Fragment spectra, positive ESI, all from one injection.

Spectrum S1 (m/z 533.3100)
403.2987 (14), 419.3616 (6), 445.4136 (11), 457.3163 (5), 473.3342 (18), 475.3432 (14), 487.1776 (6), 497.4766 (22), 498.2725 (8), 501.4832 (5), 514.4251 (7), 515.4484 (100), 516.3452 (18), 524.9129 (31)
Tentative composition C30H45O8+. A better scan would help confirm this. RT = 8.9 min

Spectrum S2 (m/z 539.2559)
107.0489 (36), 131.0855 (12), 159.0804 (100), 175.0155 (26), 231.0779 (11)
Small ions: 131.0855 C10H11+, 107.0489 C7H7O+. RT = 9.0 min

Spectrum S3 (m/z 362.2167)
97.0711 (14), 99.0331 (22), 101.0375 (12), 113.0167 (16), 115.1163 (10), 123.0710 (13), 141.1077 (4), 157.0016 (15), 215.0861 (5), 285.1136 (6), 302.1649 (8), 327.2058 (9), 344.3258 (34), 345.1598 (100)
Ion formula C17H32NO7+; adduct and structure open. A better scan would help confirm this. RT = 9.0 min

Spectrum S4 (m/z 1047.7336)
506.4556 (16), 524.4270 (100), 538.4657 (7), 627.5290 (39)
Ion formula C52H109N2O14P2+; adduct and structure open. A better scan would help confirm this. Some main peaks are unassigned, so the spectrum may be mixed. RT = 9.2 min

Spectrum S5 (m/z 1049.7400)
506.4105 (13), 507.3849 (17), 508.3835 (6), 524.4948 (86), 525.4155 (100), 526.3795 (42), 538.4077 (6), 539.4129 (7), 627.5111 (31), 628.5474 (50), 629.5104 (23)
Ion formula C52H109N2O14P2+; adduct and structure open. What was isolated is the M+2 isotope of that ion. RT = 9.2 min

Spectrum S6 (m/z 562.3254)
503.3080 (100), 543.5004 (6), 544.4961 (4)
Ion formula C26H54KNO7P+; adduct and structure open. A better scan would help confirm this. Some main peaks are unassigned, so the spectrum may be mixed. RT = 9.2 min

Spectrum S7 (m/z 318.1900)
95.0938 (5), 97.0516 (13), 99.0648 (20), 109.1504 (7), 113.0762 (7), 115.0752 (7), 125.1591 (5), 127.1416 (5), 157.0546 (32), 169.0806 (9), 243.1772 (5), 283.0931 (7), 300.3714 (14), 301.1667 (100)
Tentative composition C15H28NO6+. A better scan would help confirm this. RT = 9.5 min

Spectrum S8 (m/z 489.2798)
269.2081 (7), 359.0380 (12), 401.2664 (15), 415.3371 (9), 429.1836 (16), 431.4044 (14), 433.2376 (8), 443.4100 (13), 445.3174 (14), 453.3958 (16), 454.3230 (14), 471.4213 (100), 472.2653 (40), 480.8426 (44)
Tentative composition C26H42NaO7+. A better scan would help confirm this. RT = 9.5 min

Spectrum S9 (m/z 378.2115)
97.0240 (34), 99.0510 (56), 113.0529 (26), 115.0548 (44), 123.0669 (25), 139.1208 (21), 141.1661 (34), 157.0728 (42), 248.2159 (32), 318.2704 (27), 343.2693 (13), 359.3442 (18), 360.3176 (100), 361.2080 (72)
Tentative composition C17H32NO8+. A better scan would help confirm this. RT = 9.6 min

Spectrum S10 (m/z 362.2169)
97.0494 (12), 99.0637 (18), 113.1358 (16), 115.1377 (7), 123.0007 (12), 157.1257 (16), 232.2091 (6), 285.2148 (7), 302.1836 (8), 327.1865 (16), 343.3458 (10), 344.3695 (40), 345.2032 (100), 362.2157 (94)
Ion formula C17H32NO7+; adduct and structure open. A better scan would help confirm this. RT = 9.6 min

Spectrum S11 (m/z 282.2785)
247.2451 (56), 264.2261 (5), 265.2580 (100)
Ion formula C18H36NO+; adduct and structure open. Some main peaks are unassigned, so the spectrum may be mixed. RT = 9.7 min

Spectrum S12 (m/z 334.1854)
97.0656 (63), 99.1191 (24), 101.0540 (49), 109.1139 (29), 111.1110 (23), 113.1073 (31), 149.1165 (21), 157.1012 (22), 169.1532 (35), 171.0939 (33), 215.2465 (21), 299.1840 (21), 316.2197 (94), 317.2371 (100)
Small ions: 157.1012 C12H13+, 149.1165 C7H17O3+, 113.1073 C6H13N2+. RT = 9.8 min

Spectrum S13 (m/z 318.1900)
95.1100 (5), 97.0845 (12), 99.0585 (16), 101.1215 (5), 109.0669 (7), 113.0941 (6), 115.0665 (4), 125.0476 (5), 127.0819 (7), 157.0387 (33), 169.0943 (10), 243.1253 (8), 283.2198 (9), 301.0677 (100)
Ion formula C15H28NO6+; adduct and structure open. A better scan would help confirm this. Some main peaks are unassigned, so the spectrum may be mixed. RT = 9.9 min

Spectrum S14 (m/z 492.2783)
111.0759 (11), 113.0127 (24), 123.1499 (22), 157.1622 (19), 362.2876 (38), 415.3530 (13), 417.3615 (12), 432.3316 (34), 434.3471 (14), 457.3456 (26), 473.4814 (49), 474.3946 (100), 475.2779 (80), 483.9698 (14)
Tentative composition C23H42NO10+. A better scan would help confirm this. RT = 9.9 min

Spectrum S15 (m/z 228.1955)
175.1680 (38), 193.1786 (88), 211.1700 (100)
Tentative composition C13H26NO2+. A better scan would help confirm this. RT = 9.9 min

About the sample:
Instrument: LTQ Velos ETD
Preparation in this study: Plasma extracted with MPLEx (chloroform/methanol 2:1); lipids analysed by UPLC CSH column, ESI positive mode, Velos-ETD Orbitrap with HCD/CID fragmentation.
Run type: pooled QC
Method: LC-MS/MS lipidomics, positive mode
Study: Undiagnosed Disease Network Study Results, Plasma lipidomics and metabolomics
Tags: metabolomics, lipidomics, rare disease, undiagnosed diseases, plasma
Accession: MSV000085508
